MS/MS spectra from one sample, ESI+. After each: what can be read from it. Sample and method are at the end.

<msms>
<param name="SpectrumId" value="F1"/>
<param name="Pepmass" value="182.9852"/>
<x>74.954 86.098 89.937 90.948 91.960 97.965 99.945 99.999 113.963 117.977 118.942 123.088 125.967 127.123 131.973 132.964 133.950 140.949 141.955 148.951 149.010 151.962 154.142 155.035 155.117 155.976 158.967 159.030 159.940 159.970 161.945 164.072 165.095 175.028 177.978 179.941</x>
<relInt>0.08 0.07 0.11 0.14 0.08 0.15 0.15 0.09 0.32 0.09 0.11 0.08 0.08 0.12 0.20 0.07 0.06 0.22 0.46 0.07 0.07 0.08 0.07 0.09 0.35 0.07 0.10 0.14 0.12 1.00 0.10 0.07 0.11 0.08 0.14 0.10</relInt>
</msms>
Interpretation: Likely inorganic or metal-containing ion. This scan alone may not settle the call. Observed at 10.8 min.

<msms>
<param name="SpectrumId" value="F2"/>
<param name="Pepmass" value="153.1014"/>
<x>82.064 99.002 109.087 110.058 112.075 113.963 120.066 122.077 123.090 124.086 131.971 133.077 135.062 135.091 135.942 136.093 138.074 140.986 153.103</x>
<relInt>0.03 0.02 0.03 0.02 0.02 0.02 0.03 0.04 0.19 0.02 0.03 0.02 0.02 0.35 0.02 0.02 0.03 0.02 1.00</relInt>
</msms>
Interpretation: Likely formula C8H12N2O ([M+H]+, ion C8H13N2O+). Observed at 10.9 min.
Structure candidates for C8H12N2O [M+H]+, most likely first: 2-methyl-5,6,7,8-tetrahydroimidazo[1,2-a]pyridin-8-ol, Cc1cn2c(n1)C(O)CCC2 (7%); CCc1nc(CO)cnc1C (in silico) (7%); not listed (86%)
Peak assignments: m/z 82.064 C5H8N+ (C3H5NO lost); m/z 110.058 C6H8NO+ (C2H5N lost); m/z 112.075 C6H10NO+ (C2H3N lost); m/z 123.090 C7H11N2+ (CH2O lost); m/z 135.091 C8H11N2+ (H2O lost); m/z 153.103 C8H13N2O+ (precursor)

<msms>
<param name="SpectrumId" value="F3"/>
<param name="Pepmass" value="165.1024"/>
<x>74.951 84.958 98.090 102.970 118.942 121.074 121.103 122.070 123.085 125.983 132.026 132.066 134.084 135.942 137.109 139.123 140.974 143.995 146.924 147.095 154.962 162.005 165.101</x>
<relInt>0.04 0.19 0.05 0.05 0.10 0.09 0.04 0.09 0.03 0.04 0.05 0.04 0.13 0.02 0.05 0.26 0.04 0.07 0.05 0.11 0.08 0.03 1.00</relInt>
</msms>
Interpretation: Tentative composition C9H13N2O+. This scan alone may not settle the call. Observed at 11.0 min.

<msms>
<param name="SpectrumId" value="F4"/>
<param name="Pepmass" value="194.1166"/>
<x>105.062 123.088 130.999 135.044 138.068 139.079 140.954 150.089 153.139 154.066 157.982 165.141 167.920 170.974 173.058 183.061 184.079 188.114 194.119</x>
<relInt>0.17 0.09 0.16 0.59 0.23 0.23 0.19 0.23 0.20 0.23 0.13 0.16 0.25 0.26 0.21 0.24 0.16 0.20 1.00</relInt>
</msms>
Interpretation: Tentative composition C11H16NO2+. This scan alone may not settle the call. Much of the strong signal is not assigned to this ion. Observed at 11.1 min.

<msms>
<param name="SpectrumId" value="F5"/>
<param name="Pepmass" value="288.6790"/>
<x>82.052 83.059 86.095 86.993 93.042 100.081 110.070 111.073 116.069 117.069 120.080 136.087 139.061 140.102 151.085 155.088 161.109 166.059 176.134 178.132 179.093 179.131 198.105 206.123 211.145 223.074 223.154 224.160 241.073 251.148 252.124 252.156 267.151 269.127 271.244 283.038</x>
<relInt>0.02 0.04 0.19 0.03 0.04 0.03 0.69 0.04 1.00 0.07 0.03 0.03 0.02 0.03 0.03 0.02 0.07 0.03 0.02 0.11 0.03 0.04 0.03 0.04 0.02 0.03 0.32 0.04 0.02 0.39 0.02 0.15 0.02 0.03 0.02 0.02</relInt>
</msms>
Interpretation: Small ions: 86.095 C5H12N+. Commonly read as 86.095 (leucine or isoleucine immonium), though other structures fit. No formula scored well. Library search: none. Observed at 11.2 min.

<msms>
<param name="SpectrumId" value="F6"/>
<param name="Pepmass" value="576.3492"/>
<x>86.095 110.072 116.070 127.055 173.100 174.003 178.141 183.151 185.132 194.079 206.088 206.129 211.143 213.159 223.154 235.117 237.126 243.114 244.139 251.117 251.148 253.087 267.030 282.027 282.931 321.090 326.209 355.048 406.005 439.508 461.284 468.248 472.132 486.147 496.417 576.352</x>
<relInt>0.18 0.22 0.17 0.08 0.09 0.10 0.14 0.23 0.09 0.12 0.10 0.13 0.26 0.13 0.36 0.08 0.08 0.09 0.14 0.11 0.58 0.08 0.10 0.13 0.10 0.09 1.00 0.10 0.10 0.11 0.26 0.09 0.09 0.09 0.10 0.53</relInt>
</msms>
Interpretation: Tentative composition C28H46N7O6+. This scan alone may not settle the call. Observed at 11.2 min.
Structure candidates for C28H45N7O6 [M+H]+, most likely first: CC(C)CC(NC(=O)C1CCCN1C(=O)C(CC(C)C)NC(=O)C(N)Cc1cnc[nH]1)C(=O)N1CCCC1C(=O)O (12%); CC(C)CC(N)C(=O)NC(Cc1cnc[nH]1)C(=O)N1CCCC1C(=O)NC(CC(C)C)C(=O)N1CCCC1C(=O)O (in silico) (8%); CCC(C)C(NC(=O)C1CCCN1C(=O)C(NC(=O)C(N)Cc1cnc[nH]1)C(C)CC)C(=O)N1CCCC1C(=O)O (in silico) (3%); not listed (77%)
Peak assignments: m/z 86.095 C5H12N+; m/z 110.072 C5H8N3+; m/z 116.070 C5H10NO2+; m/z 127.055 C10H7+; m/z 185.132 C14H17+; m/z 206.088 C5H12N5O4+; m/z 206.129 C11H16N3O+; m/z 211.143 C11H19N2O2+; m/z 213.159 C11H21N2O2+; m/z 237.126 C17H17O+; m/z 244.139 C9H18N5O3+; m/z 251.117 C16H15N2O+; m/z 321.090 C12H13N6O5+; m/z 468.248 C26H34N3O5+ (C2H12N4O lost); m/z 576.352 C28H46N7O6+ (precursor)

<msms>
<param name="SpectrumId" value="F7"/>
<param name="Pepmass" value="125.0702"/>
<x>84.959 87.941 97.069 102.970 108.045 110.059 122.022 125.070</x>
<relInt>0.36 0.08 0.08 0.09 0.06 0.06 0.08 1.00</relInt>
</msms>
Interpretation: Tentative composition C6H9N2O+. This scan alone may not settle the call. Observed at 11.3 min.

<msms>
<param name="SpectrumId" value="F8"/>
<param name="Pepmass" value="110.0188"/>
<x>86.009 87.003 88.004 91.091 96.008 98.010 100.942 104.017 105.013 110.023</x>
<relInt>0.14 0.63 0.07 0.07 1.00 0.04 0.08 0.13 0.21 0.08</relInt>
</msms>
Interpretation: Reads as magnesium adduct ion (MgC2H7O2Na+). This scan alone may not settle the call. Observed at 11.3 min.

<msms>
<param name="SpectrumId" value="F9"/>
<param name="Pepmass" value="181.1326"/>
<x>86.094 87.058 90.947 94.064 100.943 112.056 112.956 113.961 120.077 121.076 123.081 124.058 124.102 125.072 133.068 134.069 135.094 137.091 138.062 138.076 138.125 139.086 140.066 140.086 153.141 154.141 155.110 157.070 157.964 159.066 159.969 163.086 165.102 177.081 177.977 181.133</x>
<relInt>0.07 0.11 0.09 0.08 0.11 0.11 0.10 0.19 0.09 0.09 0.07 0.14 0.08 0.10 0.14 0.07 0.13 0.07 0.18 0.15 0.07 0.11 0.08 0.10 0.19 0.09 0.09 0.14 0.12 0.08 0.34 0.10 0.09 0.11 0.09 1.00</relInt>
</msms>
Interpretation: Tentative composition C10H17N2O+. This scan alone may not settle the call. Much of the strong signal is not assigned to this ion. Observed at 11.4 min.

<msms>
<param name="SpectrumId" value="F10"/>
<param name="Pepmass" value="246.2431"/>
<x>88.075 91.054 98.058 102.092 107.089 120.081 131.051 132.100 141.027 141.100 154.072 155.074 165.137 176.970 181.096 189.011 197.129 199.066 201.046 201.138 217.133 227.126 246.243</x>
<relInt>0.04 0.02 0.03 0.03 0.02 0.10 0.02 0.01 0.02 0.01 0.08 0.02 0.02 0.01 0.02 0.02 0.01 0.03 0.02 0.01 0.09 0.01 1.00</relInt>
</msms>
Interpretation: Tentative composition C14H32NO2+. Observed at 11.4 min.

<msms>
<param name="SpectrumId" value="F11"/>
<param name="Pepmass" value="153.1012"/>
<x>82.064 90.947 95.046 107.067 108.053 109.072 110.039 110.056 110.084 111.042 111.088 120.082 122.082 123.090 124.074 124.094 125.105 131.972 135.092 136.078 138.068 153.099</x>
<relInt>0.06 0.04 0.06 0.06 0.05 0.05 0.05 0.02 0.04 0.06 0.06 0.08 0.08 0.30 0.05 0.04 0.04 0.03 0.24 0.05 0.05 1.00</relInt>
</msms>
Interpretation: Neutral losses: CO to 125.105, CH2O to 123.090. Tentative formulas, best first: C8H13N2O+ (score 0.81, explains 42%). If right, neutral C8H12N2O, [M+H]+. Assuming C8H13N2O+: peaks explained: 135.092 C8H11N2+, 125.105 C7H13N2+, 124.074 C7H10NO+, 123.090 C7H11N2+, 82.064 C5H8N+. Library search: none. Observed at 11.4 min.

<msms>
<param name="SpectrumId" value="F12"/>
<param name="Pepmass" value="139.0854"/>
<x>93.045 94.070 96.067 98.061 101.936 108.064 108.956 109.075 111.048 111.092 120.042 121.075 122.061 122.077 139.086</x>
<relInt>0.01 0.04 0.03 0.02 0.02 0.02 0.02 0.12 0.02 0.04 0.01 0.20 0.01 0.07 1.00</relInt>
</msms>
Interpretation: Likely formula C7H10N2O ([M+H]+, ion C7H11N2O+). Observed at 11.4 min.
Structure candidates for C7H10N2O [M+H]+, most likely first: 2-(3-methylpyrazin-2-yl)ethanol, Cc1nccnc1CCO (15%); 2-(6-methylpyrazin-2-yl)ethanol, Cc1cncc(CCO)n1 (15%); 2-(5-methylpyrazin-2-yl)ethanol, Cc1cnc(CCO)cn1 (5%); 3-(2-methyl-1H-imidazol-5-yl)prop-2-en-1-ol, Cc1ncc(C=CCO)[nH]1 (3%); not listed (62%)
Peak assignments: m/z 93.045 C5H5N2+ (C2H6O lost); m/z 98.061 C5H8NO+ (C2H3N lost); m/z 109.075 C6H9N2+ (CH2O lost); m/z 111.092 C6H11N2+ (CO lost); m/z 121.075 C7H9N2+ (H2O lost); m/z 139.086 C7H11N2O+ (precursor)

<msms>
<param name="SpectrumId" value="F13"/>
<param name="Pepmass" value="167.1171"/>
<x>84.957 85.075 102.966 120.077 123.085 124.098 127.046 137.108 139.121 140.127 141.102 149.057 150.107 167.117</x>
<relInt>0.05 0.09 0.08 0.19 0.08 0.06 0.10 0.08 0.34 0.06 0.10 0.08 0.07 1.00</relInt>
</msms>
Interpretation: Tentative composition C9H15N2O+. This scan alone may not settle the call. Observed at 11.5 min.

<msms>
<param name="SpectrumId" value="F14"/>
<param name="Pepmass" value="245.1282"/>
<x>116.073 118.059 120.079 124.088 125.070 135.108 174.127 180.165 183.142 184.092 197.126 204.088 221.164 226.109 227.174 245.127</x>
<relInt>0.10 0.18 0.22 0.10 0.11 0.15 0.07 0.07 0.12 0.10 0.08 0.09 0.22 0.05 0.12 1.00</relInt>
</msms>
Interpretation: Composition C14H17N2O2+; not identified further. This scan alone may not settle the call. Observed at 11.5 min.

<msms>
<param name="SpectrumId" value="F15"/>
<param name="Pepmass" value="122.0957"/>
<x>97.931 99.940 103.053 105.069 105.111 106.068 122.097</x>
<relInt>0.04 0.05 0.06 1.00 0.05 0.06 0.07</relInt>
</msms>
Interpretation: Composition C8H12N+; not identified further. This scan alone may not settle the call. Observed at 11.6 min.
Peak assignments: m/z 105.069 C8H9+ (NH3 lost); m/z 122.097 C8H12N+ (precursor)

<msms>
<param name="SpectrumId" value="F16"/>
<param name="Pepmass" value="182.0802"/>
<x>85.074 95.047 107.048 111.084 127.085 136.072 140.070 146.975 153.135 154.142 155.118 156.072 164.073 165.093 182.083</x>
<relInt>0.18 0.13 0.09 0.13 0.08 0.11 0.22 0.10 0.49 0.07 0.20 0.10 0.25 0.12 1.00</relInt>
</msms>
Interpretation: Tentative composition C9H12NO3+. This scan alone may not settle the call. Observed at 11.9 min.

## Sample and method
Sample origin: Escherichia coli
Mass spectrometer: maXis 4G
Extract: solid-phase extraction, methanol eluate
Material: culture supernatant
Medium: tryptic soy broth
Data set: AMG Bloom Attack
